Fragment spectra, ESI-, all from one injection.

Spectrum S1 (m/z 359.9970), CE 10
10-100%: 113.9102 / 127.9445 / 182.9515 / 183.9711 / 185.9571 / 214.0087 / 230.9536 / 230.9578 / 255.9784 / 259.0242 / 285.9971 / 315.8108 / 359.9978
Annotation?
Formula candidates: C7H12N3O10P2- (score 0.33, explains 79%). Neutral losses: C2H2O3 to 285.9971, C5H7NO3 to 230.9578. Elutes at 1.1 min.

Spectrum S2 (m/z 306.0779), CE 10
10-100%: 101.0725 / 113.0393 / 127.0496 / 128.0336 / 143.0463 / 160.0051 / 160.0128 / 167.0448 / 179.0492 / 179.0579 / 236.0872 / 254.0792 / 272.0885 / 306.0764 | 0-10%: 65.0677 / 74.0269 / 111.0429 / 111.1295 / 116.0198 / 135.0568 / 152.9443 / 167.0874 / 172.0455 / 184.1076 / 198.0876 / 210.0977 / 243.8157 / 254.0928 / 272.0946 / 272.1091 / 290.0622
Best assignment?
No confident match or formula. Elutes at 1.2 min.

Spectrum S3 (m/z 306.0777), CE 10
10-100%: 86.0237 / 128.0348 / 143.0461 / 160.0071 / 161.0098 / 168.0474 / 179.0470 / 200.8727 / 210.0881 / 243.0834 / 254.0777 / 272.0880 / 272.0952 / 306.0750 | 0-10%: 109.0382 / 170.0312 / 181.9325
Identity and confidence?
No annotation. Elutes at 1.2 min.

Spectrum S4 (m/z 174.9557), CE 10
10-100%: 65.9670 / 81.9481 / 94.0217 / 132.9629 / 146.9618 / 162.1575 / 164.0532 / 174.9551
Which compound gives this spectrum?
Ion formula probably CH5O6P2-. Much of the strong signal is not assigned to this ion. Elutes at 1.6 min.

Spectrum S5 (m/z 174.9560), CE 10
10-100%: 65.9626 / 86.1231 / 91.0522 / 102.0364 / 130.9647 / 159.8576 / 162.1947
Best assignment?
Ion formula probably CH5O6P2-. Much of the strong signal is not assigned to this ion. Elutes at 2.1 min.

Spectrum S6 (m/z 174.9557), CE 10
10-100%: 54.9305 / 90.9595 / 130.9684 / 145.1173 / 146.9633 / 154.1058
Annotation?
Ion formula probably CH5O6P2-. Elutes at 2.3 min.

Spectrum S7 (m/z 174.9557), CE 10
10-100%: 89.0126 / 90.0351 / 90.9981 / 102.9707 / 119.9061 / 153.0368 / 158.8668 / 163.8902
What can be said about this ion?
Ion formula probably CH5O6P2-. Much of the strong signal is not assigned to this ion. Elutes at 2.5 min.

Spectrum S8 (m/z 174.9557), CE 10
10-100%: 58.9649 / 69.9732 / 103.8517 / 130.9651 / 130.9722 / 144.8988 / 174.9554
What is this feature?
Ion formula probably CH5O6P2-. Much of the strong signal is not assigned to this ion. Elutes at 2.5 min.

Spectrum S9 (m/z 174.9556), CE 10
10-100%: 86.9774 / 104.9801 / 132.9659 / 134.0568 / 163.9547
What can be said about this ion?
Likely inorganic or metal-containing ion. A better scan would help confirm this. Elutes at 2.7 min.

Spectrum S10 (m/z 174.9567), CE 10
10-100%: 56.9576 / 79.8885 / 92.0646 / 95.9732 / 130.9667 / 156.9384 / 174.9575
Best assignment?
Likely inorganic or metal-containing ion. A better scan would help confirm this. Elutes at 2.7 min.

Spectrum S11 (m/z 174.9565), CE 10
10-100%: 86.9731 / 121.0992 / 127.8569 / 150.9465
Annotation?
Likely inorganic or metal-containing ion. A better scan would help confirm this. Elutes at 2.7 min.

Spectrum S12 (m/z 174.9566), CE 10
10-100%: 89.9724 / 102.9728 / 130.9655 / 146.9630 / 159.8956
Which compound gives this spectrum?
Likely inorganic or metal-containing ion. A better scan would help confirm this. Elutes at 2.7 min.

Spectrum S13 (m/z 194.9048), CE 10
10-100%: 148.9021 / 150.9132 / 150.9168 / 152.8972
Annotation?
Likely inorganic or metal-containing ion. Elutes at 2.8 min.

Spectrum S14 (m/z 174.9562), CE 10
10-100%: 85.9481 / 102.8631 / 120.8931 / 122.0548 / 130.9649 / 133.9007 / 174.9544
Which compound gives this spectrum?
Likely inorganic or metal-containing ion. A better scan would help confirm this. Elutes at 2.8 min.

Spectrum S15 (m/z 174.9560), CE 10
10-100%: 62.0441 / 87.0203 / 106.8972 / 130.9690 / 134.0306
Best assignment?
Likely inorganic or metal-containing ion. A better scan would help confirm this. Elutes at 2.8 min.

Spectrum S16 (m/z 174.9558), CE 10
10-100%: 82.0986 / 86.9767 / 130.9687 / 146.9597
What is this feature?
Likely inorganic or metal-containing ion. A better scan would help confirm this. Elutes at 2.9 min.

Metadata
Mass spectrometer: Waters SYNAPT G2-S
